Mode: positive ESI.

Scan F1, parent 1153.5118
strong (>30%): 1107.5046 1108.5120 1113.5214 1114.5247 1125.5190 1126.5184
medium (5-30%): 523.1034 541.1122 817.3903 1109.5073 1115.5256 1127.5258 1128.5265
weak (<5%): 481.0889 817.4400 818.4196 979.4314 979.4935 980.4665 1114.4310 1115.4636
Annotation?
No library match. No formula scored well. Precursor loses CO to 1125.5190, CH2O2 to 1107.5046. RT = 340 s

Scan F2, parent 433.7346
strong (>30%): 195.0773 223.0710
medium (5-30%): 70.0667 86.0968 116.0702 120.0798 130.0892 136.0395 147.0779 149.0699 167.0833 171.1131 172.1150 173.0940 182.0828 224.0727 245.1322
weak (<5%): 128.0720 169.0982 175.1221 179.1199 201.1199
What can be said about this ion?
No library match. No formula scored well. By mass alone: 171.1131 C8H15N2O2+, 116.0702 C5H10NO2+, 86.0968 C5H12N+. RT = 172 s

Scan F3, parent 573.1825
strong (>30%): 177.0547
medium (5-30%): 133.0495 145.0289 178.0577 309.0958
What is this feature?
Ion formula probably C25H33O15+. RT = 179 s.
Annotated peaks: 309.0958 C15H17O7+ | 177.0547 C10H9O3+ | 145.0289 C9H5O2+ | 133.0495 C5H9O4+

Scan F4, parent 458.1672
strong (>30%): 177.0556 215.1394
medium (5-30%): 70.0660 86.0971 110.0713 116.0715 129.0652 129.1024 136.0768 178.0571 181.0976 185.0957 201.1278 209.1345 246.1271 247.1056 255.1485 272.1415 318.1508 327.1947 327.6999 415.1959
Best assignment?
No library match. No formula scored well. By mass alone: 129.1024 C6H13N2O+, 110.0713 C5H8N3+, 86.0971 C5H12N+. RT = 165 s

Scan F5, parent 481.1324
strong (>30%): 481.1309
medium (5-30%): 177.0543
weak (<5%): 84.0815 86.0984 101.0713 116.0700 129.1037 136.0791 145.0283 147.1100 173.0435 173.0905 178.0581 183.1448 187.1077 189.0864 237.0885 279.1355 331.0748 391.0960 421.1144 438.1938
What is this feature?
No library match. No formula scored well. By mass alone: 116.0700 C5H10NO2+, 101.0713 C4H9N2O+, 84.0815 C5H10N+. RT = 186 s

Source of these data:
Sample origin: Acinonyx jubatus
Instrument: maXis
Preparation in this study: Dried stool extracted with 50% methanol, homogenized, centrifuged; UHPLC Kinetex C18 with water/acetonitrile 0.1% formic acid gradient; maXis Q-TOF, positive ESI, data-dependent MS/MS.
Material: feces
Health: healthy
Project: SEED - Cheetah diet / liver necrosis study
